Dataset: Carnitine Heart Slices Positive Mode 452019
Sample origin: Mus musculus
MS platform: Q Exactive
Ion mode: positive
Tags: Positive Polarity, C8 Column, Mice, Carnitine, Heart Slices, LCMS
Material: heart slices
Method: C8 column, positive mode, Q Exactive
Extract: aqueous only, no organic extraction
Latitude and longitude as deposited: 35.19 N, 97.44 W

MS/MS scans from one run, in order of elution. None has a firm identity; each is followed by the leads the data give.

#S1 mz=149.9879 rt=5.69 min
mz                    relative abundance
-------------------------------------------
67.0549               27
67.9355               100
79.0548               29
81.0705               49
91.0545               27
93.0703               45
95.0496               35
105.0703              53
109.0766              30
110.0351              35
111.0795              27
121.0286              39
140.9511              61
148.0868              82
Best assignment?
Formula: undetermined. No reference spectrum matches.

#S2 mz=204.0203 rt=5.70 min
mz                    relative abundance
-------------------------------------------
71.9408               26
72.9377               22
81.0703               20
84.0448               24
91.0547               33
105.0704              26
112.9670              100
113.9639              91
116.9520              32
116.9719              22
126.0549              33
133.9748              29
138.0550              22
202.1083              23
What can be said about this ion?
Formula: undetermined. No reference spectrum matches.

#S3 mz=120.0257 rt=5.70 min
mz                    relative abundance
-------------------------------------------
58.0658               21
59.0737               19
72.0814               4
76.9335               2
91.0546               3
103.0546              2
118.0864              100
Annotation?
Formula: undetermined. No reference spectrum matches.

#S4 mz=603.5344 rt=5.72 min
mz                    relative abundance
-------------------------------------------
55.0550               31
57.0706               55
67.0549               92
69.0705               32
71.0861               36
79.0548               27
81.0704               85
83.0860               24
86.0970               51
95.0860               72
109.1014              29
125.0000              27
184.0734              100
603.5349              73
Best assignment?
Fragments with one fitting formula: 109.1014 C8H13+, 95.0860 C7H11+, 86.0970 C5H12N+, 83.0860 C6H11+, 81.0704 C6H9+, 79.0548 C6H7+, 71.0861 C5H11+, 69.0705 C5H9+, 67.0549 C5H7+, 57.0706 C4H9+, 55.0550 C4H7+. Formula: undetermined. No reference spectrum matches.

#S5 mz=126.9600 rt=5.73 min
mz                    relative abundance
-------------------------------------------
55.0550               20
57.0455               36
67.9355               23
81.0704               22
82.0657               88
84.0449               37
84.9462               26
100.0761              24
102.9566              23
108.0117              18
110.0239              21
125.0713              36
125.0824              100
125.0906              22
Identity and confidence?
Formula: undetermined. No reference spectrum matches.

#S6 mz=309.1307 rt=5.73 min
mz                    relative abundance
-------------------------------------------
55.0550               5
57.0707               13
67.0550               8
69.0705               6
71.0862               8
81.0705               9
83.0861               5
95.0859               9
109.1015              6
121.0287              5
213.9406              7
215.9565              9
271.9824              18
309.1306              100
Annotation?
Tentative composition C14H22NaO6+. Another ion of the same compound would help confirm this.
Peak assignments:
  309.1306 C14H22NaO6+ (precursor)
  121.0287 C7H5O2+
  109.1015 C8H13+
  95.0859 C7H11+
  83.0861 C6H11+
  81.0705 C6H9+
  71.0862 C5H11+
  69.0705 C5H9+
  67.0550 C5H7+
  57.0707 C4H9+
  55.0550 C4H7+

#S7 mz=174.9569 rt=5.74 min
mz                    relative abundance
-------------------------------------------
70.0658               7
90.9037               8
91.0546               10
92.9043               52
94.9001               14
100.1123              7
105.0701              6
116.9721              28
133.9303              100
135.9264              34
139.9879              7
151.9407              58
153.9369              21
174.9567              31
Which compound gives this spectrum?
Likely inorganic or metal-containing ion. A better scan would help confirm this.

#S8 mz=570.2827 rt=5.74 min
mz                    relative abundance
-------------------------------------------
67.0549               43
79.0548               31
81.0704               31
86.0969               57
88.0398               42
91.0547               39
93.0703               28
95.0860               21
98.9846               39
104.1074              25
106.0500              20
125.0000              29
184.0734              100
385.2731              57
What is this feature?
Tentatively the lipid LPS 22:6 (C28H44NO9P, [M+H]+).
Peak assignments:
  184.0734 C5H15NO4P+
  125.0000 C2H6O4P+
  106.0500 C3H8NO3+
  104.1074 C5H14NO+
  98.9846 H4O4P+
  95.0860 C7H11+
  93.0703 C7H9+
  91.0547 C7H7+
  88.0398 C3H6NO2+
  86.0969 C5H12N+
  81.0704 C6H9+
  79.0548 C6H7+
  67.0549 C5H7+
